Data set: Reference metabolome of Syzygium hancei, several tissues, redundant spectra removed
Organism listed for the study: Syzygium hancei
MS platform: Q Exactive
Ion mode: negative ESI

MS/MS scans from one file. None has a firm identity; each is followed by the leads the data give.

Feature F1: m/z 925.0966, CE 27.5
299.991:100 315.015:75 491.047:66[C21H15O14-] 300.997:18 316.021:14 433.041:12[C19H13O12-] 479.083:11[C21H19O13-] 445.135:10 492.051:9 385.114:7 267.072:4 293.124:3 131.071:2 71.014:2
ID: Best ion formula, uncertain: C40H29O26-. Class: Tannins.
Chance of each structure for C40H30O26 [M-H]-: O=C(OC1OC2COC(=O)c3cc(O)c(O)c(O)c3-c3c(cc(O)c(O)c3O)C(=O)OC3C2OC(=O)C2(O)CC(O)C4(O)Oc5c(O)c(O)cc(c5C24)C(=O)OC13)c1cc(O)c(O)c(O)c1: 14% | not listed: 86%

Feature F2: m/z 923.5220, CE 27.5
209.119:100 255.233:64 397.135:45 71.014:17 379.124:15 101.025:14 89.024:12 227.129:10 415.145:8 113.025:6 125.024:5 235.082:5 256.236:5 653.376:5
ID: Small ions: 125.024 C6H5O3-, 113.025 C5H5O3-, 101.025 C4H5O3-, 89.024 C3H5O3-, 71.014 C3H3O2-. Formula: undetermined. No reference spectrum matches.

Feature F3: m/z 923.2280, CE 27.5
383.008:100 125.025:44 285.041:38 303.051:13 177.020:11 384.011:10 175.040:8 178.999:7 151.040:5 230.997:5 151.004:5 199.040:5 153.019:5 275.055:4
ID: Small ions: 151.040 C8H7O3-, 125.025 C6H5O3-. Formula: undetermined. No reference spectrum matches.

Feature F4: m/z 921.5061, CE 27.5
861.486:100[C43H73O17- loss of C2H4O2] 207.103:96[C12H15O3-] 255.233:70[C16H31O2-] 225.113:65[C12H17O4-] 397.136:36[C15H25O12-] 862.493:27[C43H74O17-•] 109.066:27[C7H9O-] 71.014:23[C3H3O2-] 163.113:18[C11H15O-] 89.024:18[C3H5O3-] 101.025:17[C4H5O3-] 605.246:15[C27H41O15-] 243.124:15[C12H19O5-] 99.009:13[C4H3O3-]
ID: Best ion formula, uncertain: C45H77O19-.

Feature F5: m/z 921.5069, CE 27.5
207.103:100[C12H15O3-] 255.233:90[C16H31O2-] 861.485:71[C43H73O17- loss of C2H4O2] 397.135:59[C15H25O12-] 225.113:35[C12H17O4-] 109.066:31[C7H9O-] 71.014:30[C3H3O2-] 89.024:22[C3H5O3-] 101.025:21[C4H5O3-] 163.113:18[C11H15O-] 862.491:17 113.025:13[C5H5O3-] 415.146:11[C15H27O13-] 379.125:11[C15H23O11-]
ID: Best ion formula, uncertain: C45H77O19-.

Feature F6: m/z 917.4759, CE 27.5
209.118:100[C12H17O3-] 397.135:37[C15H25O12-] 291.197:36[C18H27O3-] 211.134:25[C12H19O3-] 71.014:17[C3H3O2-] 227.129:16[C12H19O4-] 171.103:16[C9H15O3-] 309.208:15[C18H29O4-] 89.025:13[C3H5O3-] 101.024:12[C4H5O3-] 415.146:9[C15H27O13-] 379.125:8[C15H23O11-] 251.166:7[C15H23O3-] 113.025:6[C5H5O3-]
ID: Best ion formula, uncertain: C45H73O19-.

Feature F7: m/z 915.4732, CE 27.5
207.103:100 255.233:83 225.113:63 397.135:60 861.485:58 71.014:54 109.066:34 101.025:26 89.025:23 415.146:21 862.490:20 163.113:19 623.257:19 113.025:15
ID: Small ions: 163.113 C11H15O-, 113.025 C5H5O3-, 109.066 C7H9O-, 101.025 C4H5O3-, 89.025 C3H5O3-, 71.014 C3H3O2-. Often a marker: 113.025 (hexuronic acid or hexose fragment), 89.025 (lactate); isomers are possible. Formula: undetermined. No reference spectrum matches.

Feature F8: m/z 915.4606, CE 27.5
209.118:100[C12H17O3-] 307.192:36[C18H27O4-] 289.181:32[C18H25O3-] 397.135:28[C15H25O12-] 71.014:19[C3H3O2-] 227.129:16[C12H19O4-] 89.024:13[C3H5O3-] 101.025:12[C4H5O3-] 415.147:11[C15H27O13-] 207.103:11[C12H15O3-] 309.208:10[C18H29O4-] 163.113:10[C11H15O-] 915.459:9[C45H71O19- precursor] 225.113:8[C12H17O4-]
ID: Best ion formula, uncertain: C45H71O19-.

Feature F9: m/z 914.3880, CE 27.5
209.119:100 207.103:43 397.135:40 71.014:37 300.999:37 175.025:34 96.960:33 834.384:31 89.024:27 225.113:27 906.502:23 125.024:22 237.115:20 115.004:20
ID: Small ions: 125.024 C6H5O3-, 115.004 C4H3O4-, 89.024 C3H5O3-, 71.014 C3H3O2-. Often a marker: 89.024 (lactate); isomers are possible. Formula: undetermined. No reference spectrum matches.

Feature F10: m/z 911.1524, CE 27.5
300.999:100 299.991:75 447.057:71[C20H15O12-] 609.146:43 316.022:35[C15H8O8-•] 271.025:9 463.088:9[C21H19O12-] 302.002:7 448.059:7 287.020:6 610.149:6 229.014:4 317.028:4 283.996:3
ID: Best ion formula, uncertain: C41H35O24-.

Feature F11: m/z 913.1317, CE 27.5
433.041:100[C19H13O12-] 299.991:66 300.999:62 434.045:10 479.084:7[C21H19O13-] 316.022:6 302.003:5 271.025:2 271.996:2 287.020:2 228.007:1 244.000:1 317.029:1 229.013:1
ID: Best ion formula, uncertain: C40H33O25-.

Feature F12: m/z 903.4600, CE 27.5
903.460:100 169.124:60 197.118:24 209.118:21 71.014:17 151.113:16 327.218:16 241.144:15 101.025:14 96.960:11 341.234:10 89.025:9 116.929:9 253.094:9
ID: Small ions: 169.124 C10H17O2-, 151.113 C10H15O-, 101.025 C4H5O3-, 89.025 C3H5O3-, 71.014 C3H3O2-. Often a marker: 89.025 (lactate); isomers are possible. Formula: undetermined. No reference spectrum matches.

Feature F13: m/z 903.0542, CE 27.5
300.999:100 419.005:93 462.994:69 275.019:38 407.002:24 363.015:19 583.036:17[C26H15O16-] 323.019:17 391.009:16 249.041:14[C12H9O6-] 125.024:14[C6H5O3-] 203.035:13[C11H7O4-] 463.999:13 885.038:13
ID: Best ion formula, uncertain: C40H23O25-.

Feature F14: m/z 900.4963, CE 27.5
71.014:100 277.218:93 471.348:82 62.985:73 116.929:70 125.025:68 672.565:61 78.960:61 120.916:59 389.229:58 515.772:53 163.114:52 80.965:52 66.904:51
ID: Best ion formula, uncertain: C45H74NO17-.

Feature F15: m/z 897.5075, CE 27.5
71.014:100[C3H3O2-] 255.233:82[C16H31O2-] 171.103:50[C9H15O3-] 397.136:44[C15H25O12-] 89.025:21[C3H5O3-] 207.103:19[C12H15O3-] 101.025:17[C4H5O3-] 201.113:17[C10H17O4-] 225.113:15[C12H17O4-] 199.098:13[C10H15O4-] 897.505:12[C43H77O19- precursor] 113.025:12[C5H5O3-] 861.487:11[C43H73O17- loss of 2 H2O] 415.147:10[C15H27O13-]
ID: Ion C43H77O19-, likely [M-H]- of C43H78O19; structure open.

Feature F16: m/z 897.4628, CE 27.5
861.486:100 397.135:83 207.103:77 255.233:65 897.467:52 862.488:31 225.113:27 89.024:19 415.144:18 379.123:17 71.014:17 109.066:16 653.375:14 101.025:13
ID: Losses from the precursor: HCl to 861.486. Small ions: 109.066 C7H9O-, 101.025 C4H5O3-, 89.024 C3H5O3-, 71.014 C3H3O2-. Often a marker: 89.024 (lactate); isomers are possible. Formula: undetermined. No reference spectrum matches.

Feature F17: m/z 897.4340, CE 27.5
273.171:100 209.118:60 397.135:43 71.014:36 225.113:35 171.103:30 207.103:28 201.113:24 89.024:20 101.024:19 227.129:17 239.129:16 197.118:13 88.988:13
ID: Small ions: 171.103 C9H15O3-, 101.024 C4H5O3-, 89.024 C3H5O3-, 71.014 C3H3O2-. Often a marker: 89.024 (lactate); isomers are possible. Formula: undetermined. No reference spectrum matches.

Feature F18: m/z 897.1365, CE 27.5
300.999:100 595.131:97 316.022:66[C15H8O8-•] 271.025:23 596.133:16 287.020:14 317.027:9 302.002:8 299.991:5 229.014:4 270.017:4 283.996:4 214.027:4 151.004:4
ID: Best ion formula, uncertain: C40H33O24-.

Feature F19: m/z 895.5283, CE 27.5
209.119:100[C12H17O3-] 255.233:55[C16H31O2-] 397.135:43[C15H25O12-] 71.014:16[C3H3O2-] 379.124:13[C15H23O11-] 227.129:13[C12H19O4-] 89.025:13[C3H5O3-] 101.025:11[C4H5O3-] 415.149:10[C33H19-] 125.024:8[C6H5O3-] 210.122:7 113.024:5[C5H5O3-] 161.045:5[C6H9O5-] 85.030:4[C4H5O2-]
ID: Best ion formula, uncertain: C44H79O18-.

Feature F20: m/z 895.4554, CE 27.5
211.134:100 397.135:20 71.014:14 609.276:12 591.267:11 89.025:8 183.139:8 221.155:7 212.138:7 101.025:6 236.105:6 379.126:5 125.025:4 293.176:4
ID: Small ions: 101.025 C4H5O3-, 89.025 C3H5O3-, 71.014 C3H3O2-. Formula: undetermined. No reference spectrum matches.

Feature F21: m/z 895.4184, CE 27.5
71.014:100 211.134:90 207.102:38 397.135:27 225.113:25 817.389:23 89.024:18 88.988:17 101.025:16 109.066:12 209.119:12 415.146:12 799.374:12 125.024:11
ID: Small ions: 125.024 C6H5O3-, 109.066 C7H9O-, 101.025 C4H5O3-, 89.024 C3H5O3-, 71.014 C3H3O2-. Often a marker: 89.024 (lactate); isomers are possible. Formula: undetermined. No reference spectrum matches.

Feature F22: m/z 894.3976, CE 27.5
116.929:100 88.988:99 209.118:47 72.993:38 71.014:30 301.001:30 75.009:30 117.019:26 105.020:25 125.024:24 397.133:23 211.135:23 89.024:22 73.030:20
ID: Small ions: 125.024 C6H5O3-, 117.019 C4H5O4-, 105.020 C3H5O4-, 89.024 C3H5O3-, 75.009 C2H3O3-, 73.030 C3H5O2-, 72.993 C2HO3-, 71.014 C3H3O2-. Often a marker: 89.024 (lactate); isomers are possible. Formula: undetermined. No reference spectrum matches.

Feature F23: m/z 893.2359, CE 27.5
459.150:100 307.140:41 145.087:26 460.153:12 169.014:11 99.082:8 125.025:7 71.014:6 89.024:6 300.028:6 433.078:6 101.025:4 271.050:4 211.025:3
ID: Small ions: 145.087 C7H13O3-, 125.025 C6H5O3-, 99.082 C6H11O-, 89.024 C3H5O3-, 71.014 C3H3O2-. Formula: undetermined. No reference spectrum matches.

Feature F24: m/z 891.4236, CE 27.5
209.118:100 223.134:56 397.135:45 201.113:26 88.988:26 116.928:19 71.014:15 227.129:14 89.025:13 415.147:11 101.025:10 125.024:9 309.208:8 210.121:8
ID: Small ions: 125.024 C6H5O3-, 101.025 C4H5O3-, 89.025 C3H5O3-, 71.014 C3H3O2-. Formula: undetermined. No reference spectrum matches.

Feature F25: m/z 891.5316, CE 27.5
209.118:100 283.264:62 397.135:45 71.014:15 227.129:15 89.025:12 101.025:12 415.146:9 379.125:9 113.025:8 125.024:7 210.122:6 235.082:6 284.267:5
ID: Small ions: 125.024 C6H5O3-, 113.025 C5H5O3-, 101.025 C4H5O3-, 89.025 C3H5O3-, 71.014 C3H3O2-. Formula: undetermined. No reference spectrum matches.

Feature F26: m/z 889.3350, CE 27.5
371.098:100[C16H19O10-] 121.030:50[C7H5O2-] 249.062:33[C9H13O8-] 113.025:11[C5H5O3-] 85.030:11[C4H5O2-] 75.009:9[C2H3O3-] 372.102:9 71.014:8[C3H3O2-] 99.009:5[C4H3O3-] 95.014:3 231.051:3 87.009:3 72.993:2 89.024:2
ID: Best ion formula, uncertain: C40H57O22-.

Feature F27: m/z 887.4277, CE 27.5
223.134:100[C13H19O3-] 397.135:28[C15H25O12-] 621.275:18 71.014:15[C3H3O2-] 195.139:13[C12H19O2-] 603.266:13[C28H43O14-] 89.025:12[C3H5O3-] 61.988:11 197.118:11[C11H17O3-] 101.024:11[C4H5O3-] 205.124:10[C13H17O2-] 415.147:7[C15H27O13-] 224.137:7 309.207:7[C18H29O4-]
ID: Best ion formula, uncertain: C43H67O19-.

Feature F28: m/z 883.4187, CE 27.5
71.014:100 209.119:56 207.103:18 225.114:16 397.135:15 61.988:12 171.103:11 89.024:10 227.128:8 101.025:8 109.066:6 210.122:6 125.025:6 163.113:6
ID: Small ions: 171.103 C9H15O3-, 163.113 C11H15O-, 125.025 C6H5O3-, 109.066 C7H9O-, 101.025 C4H5O3-, 89.024 C3H5O3-, 71.014 C3H3O2-. Formula: undetermined. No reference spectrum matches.

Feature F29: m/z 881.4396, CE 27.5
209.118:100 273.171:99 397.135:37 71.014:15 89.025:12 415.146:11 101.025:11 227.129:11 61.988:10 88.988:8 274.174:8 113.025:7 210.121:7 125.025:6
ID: Small ions: 125.025 C6H5O3-, 113.025 C5H5O3-, 101.025 C4H5O3-, 89.025 C3H5O3-, 71.014 C3H3O2-. Formula: undetermined. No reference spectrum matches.
